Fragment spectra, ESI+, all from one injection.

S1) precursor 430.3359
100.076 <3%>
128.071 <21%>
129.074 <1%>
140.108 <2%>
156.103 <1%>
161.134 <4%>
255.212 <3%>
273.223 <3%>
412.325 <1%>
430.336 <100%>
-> Likely formula C27H43NO3 ([M+H]+, ion C27H44NO3+). Class: Steroids and steroid derivatives. Eluted at 247 s.
Peak formulas, by exact mass: 412.325 = C27H42NO2+ (H2O lost); 273.223 = C19H29O+; 255.212 = C19H27+; 161.134 = C12H17+; 156.103 = C8H14NO2+; 140.108 = C8H14NO+; 128.071 = C6H10NO2+; 100.076 = C5H10NO+

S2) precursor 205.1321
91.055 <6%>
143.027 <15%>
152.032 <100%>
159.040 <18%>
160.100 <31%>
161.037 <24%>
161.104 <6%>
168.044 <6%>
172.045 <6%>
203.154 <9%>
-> Ion formula probably C10H18N2NaO+. Another ion of the same compound would help confirm this. Some main peaks are unassigned, so the spectrum may be mixed. Eluted at 217 s.

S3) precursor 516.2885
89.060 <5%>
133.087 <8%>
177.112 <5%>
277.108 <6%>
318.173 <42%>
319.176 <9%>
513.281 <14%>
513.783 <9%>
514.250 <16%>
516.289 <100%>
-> By mass alone: 89.060 C4H9O2+. Eluted at 234 s.

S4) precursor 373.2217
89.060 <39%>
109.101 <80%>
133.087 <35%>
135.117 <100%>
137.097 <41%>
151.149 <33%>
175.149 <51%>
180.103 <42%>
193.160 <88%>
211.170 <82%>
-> Likely formula C19H32O7 ([M+H]+, ion C19H33O7+). Eluted at 214 s.
Structure candidates for C19H32O7 [M+H]+, most likely first: CC1=CC(=O)CC(C)(C)C1CCC(C)OC1OC(CO)C(O)C(O)C1O, p=12%; something else, p=88%
Peak formulas, by exact mass: 211.170 = C13H23O2+; 193.160 = C13H21O+; 175.149 = C13H19+; 151.149 = C11H19+; 137.097 = C9H13O+; 135.117 = C10H15+; 133.087 = C6H13O3+; 109.101 = C8H13+; 89.060 = C4H9O2+

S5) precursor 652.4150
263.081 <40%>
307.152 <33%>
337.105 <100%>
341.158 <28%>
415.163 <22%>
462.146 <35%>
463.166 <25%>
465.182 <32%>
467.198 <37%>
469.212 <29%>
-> Ion formula probably C28H62NO15+. This scan alone may not settle the call. Eluted at 209 s.
Peak formulas, by exact mass: 467.198 = C16H35O15+; 341.158 = C17H25O7+; 307.152 = C17H23O5+

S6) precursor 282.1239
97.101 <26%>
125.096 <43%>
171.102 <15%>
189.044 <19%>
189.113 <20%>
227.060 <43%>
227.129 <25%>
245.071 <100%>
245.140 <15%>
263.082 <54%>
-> Candidate ion formulas, none certain: C16H16N3O2+ (49% of fragment height). By mass alone: 97.101 C7H13+. Eluted at 205 s.

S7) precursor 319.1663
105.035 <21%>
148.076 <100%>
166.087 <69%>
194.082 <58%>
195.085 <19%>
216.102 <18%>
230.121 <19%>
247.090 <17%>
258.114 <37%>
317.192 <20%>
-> Likely formula C17H22N2O4 ([M+H]+, ion C17H23N2O4+). This scan alone may not settle the call. Eluted at 229 s.
Peak formulas, by exact mass: 258.114 = C15H16NO3+ (C2H7NO lost); 216.102 = C13H14NO2+; 194.082 = C10H12NO3+; 166.087 = C9H12NO2+; 148.076 = C9H10NO+; 105.035 = C7H5O+

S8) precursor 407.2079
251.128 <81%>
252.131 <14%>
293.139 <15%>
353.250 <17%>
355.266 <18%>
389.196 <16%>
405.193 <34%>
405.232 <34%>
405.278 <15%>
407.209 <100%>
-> Precursor loses H2O to 389.196. Eluted at 250 s.

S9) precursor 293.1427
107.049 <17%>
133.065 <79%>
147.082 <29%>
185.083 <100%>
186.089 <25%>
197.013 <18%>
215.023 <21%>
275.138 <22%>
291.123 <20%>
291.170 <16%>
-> Candidate ion formulas, none certain: C16H22ClN2O+ (58% of fragment height). Precursor loses C6H10O4 to 147.082. Eluted at 199 s.

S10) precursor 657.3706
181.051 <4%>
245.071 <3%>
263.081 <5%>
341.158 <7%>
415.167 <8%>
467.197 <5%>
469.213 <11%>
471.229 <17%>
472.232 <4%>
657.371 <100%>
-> Ion formula probably C28H58NaO15+. Another ion of the same compound would help confirm this. Eluted at 209 s.

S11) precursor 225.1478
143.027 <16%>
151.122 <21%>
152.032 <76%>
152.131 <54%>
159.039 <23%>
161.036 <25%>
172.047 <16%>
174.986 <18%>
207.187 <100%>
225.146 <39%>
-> Ion formula probably C13H21O3+. This scan alone may not settle the call. Some main peaks are unassigned, so the spectrum may be mixed. Eluted at 218 s.

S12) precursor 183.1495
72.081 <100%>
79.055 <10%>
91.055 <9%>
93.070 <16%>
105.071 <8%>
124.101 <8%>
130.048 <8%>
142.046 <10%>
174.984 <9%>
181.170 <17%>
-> Ion formula probably C10H19N2O+. Eluted at 218 s.
Peak formulas, by exact mass: 105.071 = C8H9+ (C2H10N2O lost); 93.070 = C7H9+ (C3H10N2O lost); 91.055 = C7H7+ (C3H12N2O lost); 79.055 = C6H7+; 72.081 = C4H10N+

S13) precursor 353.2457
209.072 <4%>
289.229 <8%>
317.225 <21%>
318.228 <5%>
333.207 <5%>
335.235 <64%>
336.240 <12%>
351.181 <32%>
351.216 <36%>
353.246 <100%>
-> Likely formula C19H32N2O4 ([M+H]+, ion C19H33N2O4+). Eluted at 228 s.
Peak formulas, by exact mass: 353.246 = C19H33N2O4+ precursor; 335.235 = C19H31N2O3+ (H2O lost); 317.225 = C19H29N2O2+ (2 H2O lost); 289.229 = C18H29N2O+ (CH2O2 + H2O lost)

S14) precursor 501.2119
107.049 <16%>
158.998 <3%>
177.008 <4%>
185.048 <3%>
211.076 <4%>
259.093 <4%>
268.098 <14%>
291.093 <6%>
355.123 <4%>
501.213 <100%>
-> Likely formula C25H34O9 ([M+Na]+, ion C25H34NaO9+). Eluted at 216 s.

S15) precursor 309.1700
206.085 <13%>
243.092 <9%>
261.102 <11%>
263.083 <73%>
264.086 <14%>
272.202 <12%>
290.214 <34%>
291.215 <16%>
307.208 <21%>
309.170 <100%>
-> Not annotated. Eluted at 240 s.

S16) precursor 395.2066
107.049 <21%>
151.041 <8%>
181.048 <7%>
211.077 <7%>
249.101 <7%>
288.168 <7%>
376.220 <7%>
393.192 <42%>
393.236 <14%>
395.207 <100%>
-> Composition C19H32NaO7+; not identified further. Another ion of the same compound would help confirm this. Eluted at 214 s.

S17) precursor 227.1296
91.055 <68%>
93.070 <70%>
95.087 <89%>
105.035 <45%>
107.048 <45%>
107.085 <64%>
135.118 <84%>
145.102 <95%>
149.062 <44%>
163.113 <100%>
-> Likely formula C12H18O4 ([M+H]+, ion C12H19O4+). This scan alone may not settle the call. Eluted at 248 s.
Peak formulas, by exact mass: 163.113 = C11H15O+ (CH2O2 + H2O lost); 145.102 = C11H13+ (CH6O4 lost); 135.118 = C10H15+ (C2H4O4 lost); 107.085 = C8H11+; 107.048 = C7H7O+; 105.035 = C7H5O+; 95.087 = C7H11+; 93.070 = C7H9+; 91.055 = C7H7+

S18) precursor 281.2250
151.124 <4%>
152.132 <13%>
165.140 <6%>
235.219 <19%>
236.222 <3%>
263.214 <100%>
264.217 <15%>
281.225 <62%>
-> Likely formula C16H28N2O2 ([M+H]+, ion C16H29N2O2+). This scan alone may not settle the call. Eluted at 244 s.
Peak formulas, by exact mass: 263.214 = C16H27N2O+ (H2O lost); 235.219 = C15H27N2+ (CH2O2 lost); 165.140 = C10H17N2+

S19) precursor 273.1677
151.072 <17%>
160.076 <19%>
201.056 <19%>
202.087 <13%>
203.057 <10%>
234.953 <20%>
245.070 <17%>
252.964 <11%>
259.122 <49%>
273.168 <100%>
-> Reads as inorganic or metal-containing ion. This scan alone may not settle the call. Eluted at 199 s.

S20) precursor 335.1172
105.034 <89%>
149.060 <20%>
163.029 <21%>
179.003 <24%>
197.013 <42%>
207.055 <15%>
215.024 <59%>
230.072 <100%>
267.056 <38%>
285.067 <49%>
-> Reads as metal adduct ion. Eluted at 221 s.

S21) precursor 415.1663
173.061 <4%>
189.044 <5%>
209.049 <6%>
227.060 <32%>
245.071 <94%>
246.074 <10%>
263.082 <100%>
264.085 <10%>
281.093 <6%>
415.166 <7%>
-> Candidate ion formulas, none certain: C25H23N2O4+ (91% of fragment height). Eluted at 210 s.

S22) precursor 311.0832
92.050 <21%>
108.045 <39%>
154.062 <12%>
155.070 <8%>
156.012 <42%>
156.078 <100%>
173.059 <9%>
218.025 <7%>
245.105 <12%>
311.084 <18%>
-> [M+H]+ of C12H14N4O4S, probably Sulfadimethoxine, COc1cc(NS(=O)(=O)c2ccc(N)cc2)nc(OC)n1. Class: Benzene and substituted derivatives. Eluted at 231 s.
Structure candidates for C12H14N4O4S [M+H]+, most likely first: Sulfadimethoxine, COc1cc(NS(=O)(=O)c2ccc(N)cc2)nc(OC)n1, p=79%; sulphamoprine, COc1cc(OC)nc(NS(=O)(=O)c2ccc(N)cc2)n1, p=9%; Sulfadoxine, COc1ncnc(NS(=O)(=O)c2ccc(N)cc2)c1OC, p=5%; something else, p=7%
Peak formulas, by exact mass: 311.084 = C12H15N4O4S+ precursor; 245.105 = C12H13N4O2+ (H2O2S lost); 156.012 = C6H6NO2S+ (piece *S(=O)(=O)c1ccc(N)cc1); 155.070 = C8H11O3+; 108.045 = C6H6NO+; 92.050 = C6H6N+ (piece *c1ccc(N)cc1)

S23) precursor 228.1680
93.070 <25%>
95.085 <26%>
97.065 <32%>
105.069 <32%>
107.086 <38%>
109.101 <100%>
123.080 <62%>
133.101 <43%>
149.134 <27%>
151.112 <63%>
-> No confident match or formula. Eluted at 201 s.

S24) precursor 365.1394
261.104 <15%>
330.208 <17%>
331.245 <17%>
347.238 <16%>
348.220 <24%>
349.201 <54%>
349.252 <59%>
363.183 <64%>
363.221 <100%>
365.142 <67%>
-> Ion formula probably C20H22NaO5+. Another ion of the same compound would help confirm this. Eluted at 238 s.

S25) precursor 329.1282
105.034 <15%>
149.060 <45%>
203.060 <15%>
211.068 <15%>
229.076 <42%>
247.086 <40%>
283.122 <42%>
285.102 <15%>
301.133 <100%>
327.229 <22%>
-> Candidate ion formulas, none certain: C13H21N4O4S+ (80% of fragment height). Precursor loses CO to 301.133, CH2O2 to 283.122. Eluted at 201 s.

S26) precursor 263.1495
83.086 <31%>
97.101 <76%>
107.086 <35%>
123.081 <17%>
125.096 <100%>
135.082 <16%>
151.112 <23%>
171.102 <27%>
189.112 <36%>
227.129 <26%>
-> Probably MG 9:1;O2, C12H22O6, as [M+H]+. Eluted at 204 s.
Peak formulas, by exact mass: 227.129 = C12H19O4+ (2 H2O lost); 189.112 = C9H17O4+ (C3H6O2 lost); 171.102 = C9H15O3+ (C3H8O3 lost); 151.112 = C10H15O+; 135.082 = C9H11O+; 125.096 = C8H13O+; 123.081 = C8H11O+; 107.086 = C8H11+; 97.101 = C7H13+; 83.086 = C6H11+

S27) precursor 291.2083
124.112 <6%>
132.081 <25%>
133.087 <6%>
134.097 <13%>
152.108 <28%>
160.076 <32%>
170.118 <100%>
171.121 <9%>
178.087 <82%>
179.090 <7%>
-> Ion formula probably C17H27N2O2+. Eluted at 212 s.
Peak formulas, by exact mass: 178.087 = C10H12NO2+; 170.118 = C9H16NO2+; 160.076 = C10H10NO+; 152.108 = C9H14NO+; 134.097 = C9H12N+; 132.081 = C9H10N+; 124.112 = C8H14N+

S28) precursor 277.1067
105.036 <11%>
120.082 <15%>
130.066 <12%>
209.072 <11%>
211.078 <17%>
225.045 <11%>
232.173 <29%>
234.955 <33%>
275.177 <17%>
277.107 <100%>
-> Reads as inorganic or metal-containing ion. This scan alone may not settle the call. Eluted at 233 s.

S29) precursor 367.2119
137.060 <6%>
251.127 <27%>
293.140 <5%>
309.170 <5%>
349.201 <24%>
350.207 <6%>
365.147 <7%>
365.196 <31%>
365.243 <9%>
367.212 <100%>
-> Ion formula probably C18H32NaO6+. This scan alone may not settle the call. Eluted at 226 s.

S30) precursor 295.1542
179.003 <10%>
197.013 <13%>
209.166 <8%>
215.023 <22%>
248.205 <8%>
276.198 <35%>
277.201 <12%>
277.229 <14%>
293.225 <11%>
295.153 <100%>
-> Ion formula probably C16H23O5+. This scan alone may not settle the call. Eluted at 235 s.

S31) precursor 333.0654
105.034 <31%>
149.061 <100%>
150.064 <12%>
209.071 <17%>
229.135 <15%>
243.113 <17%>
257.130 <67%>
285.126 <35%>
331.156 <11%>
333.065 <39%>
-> Reads as inorganic or metal-containing ion. This scan alone may not settle the call. Eluted at 231 s.

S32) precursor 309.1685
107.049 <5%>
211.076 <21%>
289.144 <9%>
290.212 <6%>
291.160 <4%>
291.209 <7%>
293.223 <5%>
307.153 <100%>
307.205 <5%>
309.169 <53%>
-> Ion formula probably C15H26NaO5+. This scan alone may not settle the call. Eluted at 214 s.

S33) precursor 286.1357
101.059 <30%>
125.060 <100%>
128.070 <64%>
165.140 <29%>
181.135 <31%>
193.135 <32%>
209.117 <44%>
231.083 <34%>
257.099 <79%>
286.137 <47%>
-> By mass alone: 165.140 C10H17N2+. Eluted at 206 s.

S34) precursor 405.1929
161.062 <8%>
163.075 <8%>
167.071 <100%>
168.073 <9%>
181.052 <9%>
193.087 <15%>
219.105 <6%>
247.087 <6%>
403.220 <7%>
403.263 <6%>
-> Ion formula probably C22H29O7+. This scan alone may not settle the call. Eluted at 208 s.
Peak formulas, by exact mass: 193.087 = C11H13O3+; 167.071 = C9H11O3+; 163.075 = C10H11O2+

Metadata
Source: Homo sapiens
Mass spectrometer: impact
Method: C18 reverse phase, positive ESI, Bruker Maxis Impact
Extract: methanol-water (1:1)
Material: feces
Clinical group: type 1 diabetes
Project: SEED Grants - - Fecal
Repository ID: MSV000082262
